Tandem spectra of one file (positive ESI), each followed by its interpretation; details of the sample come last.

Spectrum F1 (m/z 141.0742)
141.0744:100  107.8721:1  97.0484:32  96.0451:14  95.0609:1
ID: Composition C7H10NO2+; not identified further. What was isolated is the M+1 isotope of that ion. tR 446 s.

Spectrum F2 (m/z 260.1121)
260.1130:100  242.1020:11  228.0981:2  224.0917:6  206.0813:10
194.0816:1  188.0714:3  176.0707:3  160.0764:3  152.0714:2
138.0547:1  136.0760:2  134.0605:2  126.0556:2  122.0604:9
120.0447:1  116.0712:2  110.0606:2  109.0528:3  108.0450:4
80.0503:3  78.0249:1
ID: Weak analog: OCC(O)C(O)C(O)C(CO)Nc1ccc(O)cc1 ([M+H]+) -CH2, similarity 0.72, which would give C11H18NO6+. Candidate ion formulas, none certain: C11H18NO6+ (score 0.94, explains 96%). Assuming C11H18NO6+: fragment formulas: 242.1020 C11H16NO5+, 224.0917 C11H14NO4+, 206.0813 C11H12NO3+, 194.0816 C10H12NO3+, 188.0714 C11H10NO2+, 176.0707 C10H10NO2+, 160.0764 C10H10NO+, 152.0714 C8H10NO2+, 138.0547 C7H8NO2+, 136.0760 C8H10NO+, 134.0605 C8H8NO+, 126.0556 C6H8NO2+, 122.0604 C7H8NO+, 120.0447 C7H6NO+, 116.0712 C5H10NO2+, 110.0606 C6H8NO+, 108.0450 C6H6NO+, 80.0503 C5H6N+. Mass differences fit H2O to 242.1020, 2 H2O to 224.0917, 3 H2O to 206.0813. The spectrum may be mixed. tR 451 s.

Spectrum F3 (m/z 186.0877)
186.0873:100[C7H12N3O3+ (precursor)]  168.1020:3  168.0776:1[C7H10N3O2+]  168.0642:4  158.0924:4[C6H12N3O2+]
150.0552:2  140.0816:5[C6H10N3O+]  140.0708:1  138.0550:4  126.0915:5
126.0553:1[C6H8NO2+]  122.0604:9  115.0506:3[C4H7N2O2+]  109.0524:2[C6H7NO+•]  95.0498:3[C6H7O+]
94.0655:1[C6H8N+]  87.0561:7[C3H7N2O+]  72.0450:2[C3H6NO+]  70.0660:1[C4H8N+]  69.0456:1[C3H5N2+]
67.0550:4[C5H7+]  56.0504:1[C3H6N+]
ID: Ion formula probably C7H12N3O3+. This spectrum alone may not be enough to confirm it. tR 464 s.

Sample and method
Source: Homo sapiens
Mass spectrometer: Thermo Q Exactive HF hybrid Orbitrap
Clinical group: peanut allergic
Material: feces
Time: infancy
This injection: allergic infant: Allergic infant; chromatography: HILIC; SeQuant ZIC-pHILIC (150 x 2.1 mm,5um)
Study: Stool global metabolite levels in peanut allergy (Part 2)
Repository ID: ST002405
